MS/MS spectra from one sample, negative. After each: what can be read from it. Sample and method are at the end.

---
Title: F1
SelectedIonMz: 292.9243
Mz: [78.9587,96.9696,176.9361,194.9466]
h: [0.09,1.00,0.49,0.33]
Reads as inorganic or metal-containing ion. Estimated probability 0.80.

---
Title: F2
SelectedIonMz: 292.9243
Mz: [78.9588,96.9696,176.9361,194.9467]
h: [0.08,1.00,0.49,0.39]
Reads as inorganic or metal-containing ion. Estimated probability 0.80.

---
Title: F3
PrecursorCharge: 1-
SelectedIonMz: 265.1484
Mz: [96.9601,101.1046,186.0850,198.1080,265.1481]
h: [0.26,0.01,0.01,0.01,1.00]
Ion C12H25O4S-, likely [M-H]- of C12H26O4S; structure open. Class: Organic sulfuric acids and derivatives. Estimated probability 0.78.
Peak formulas, by exact mass: 96.9601 HO4S-; 265.1481 C12H25O4S- (precursor)
Chance of each structure for C12H26O4S [M-H]-: Dodecyl sulfate, CCCCCCCCCCCCOS(=O)(=O)O (0.30); dodecan-5-yl hydrogen sulfate, CCCCCCCC(CCCC)OS(=O)(=O)O (0.03); something else (0.67)

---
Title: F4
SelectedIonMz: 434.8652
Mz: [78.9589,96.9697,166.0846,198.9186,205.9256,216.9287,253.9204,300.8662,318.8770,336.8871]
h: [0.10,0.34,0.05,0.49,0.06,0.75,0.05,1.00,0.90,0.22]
Reads as inorganic or metal-containing ion. Estimated probability 0.80.

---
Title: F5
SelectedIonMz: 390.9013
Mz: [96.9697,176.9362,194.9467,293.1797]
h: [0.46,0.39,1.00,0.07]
Reads as inorganic or metal-containing ion. Estimated probability 0.80.

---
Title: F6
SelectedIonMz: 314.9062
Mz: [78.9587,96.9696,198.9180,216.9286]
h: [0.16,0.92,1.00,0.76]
Reads as inorganic or metal-containing ion. Estimated probability 0.80.

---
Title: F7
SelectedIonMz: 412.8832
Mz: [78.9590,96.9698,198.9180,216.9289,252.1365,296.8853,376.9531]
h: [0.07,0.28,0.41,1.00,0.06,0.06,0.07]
Reads as inorganic or metal-containing ion. Estimated probability 0.80.

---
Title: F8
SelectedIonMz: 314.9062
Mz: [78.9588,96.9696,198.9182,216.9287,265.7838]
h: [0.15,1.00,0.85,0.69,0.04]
Reads as inorganic or metal-containing ion. Estimated probability 0.80.

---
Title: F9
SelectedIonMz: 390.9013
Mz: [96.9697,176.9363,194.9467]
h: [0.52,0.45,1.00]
Reads as inorganic or metal-containing ion. Estimated probability 0.80.

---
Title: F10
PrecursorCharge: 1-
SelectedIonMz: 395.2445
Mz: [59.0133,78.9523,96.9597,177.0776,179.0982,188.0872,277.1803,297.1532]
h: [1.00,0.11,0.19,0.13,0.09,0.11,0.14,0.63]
Tentative composition C22H35O6-. Estimated probability 0.75.
Peak formulas, by exact mass: 59.0133 C2H3O2-; 177.0776 C7H13O5-; 277.1803 C17H25O3-

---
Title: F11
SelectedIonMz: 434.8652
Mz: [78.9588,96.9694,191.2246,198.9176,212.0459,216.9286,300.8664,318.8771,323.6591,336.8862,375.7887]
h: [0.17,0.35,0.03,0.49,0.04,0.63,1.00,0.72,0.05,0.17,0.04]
Reads as inorganic or metal-containing ion. Estimated probability 0.80.

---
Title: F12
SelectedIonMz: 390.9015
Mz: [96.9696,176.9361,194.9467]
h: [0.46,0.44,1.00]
Reads as inorganic or metal-containing ion. Estimated probability 0.80.

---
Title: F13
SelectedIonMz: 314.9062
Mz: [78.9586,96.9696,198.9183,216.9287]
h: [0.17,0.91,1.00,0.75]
Reads as inorganic or metal-containing ion. Estimated probability 0.80.

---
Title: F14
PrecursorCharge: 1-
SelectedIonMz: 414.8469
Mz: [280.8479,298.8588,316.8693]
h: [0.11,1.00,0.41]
Reads as inorganic or metal-containing ion. Estimated probability 0.80.

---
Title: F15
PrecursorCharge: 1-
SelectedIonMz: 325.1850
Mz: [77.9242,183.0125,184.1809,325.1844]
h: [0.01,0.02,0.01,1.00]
Tentative composition C18H29O3S-.

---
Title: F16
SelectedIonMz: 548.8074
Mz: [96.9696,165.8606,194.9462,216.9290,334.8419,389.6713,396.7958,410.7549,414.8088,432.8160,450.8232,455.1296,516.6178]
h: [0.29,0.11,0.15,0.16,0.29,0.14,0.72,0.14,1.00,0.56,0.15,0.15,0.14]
Reads as inorganic or metal-containing ion. Estimated probability 0.80.

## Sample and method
Species: Homo sapiens
Acquired on: Thermo Q Exactive Orbitrap
Sample: strain: LNCaP AI; extract: butanol-methanol (1:1); material: LNCaP AI cells; method: negative polarity, reversed-phase C18; chromatography: Reversed phase; Acquity CSH C18 (100 x 2.1mm, 1.7um)
Project: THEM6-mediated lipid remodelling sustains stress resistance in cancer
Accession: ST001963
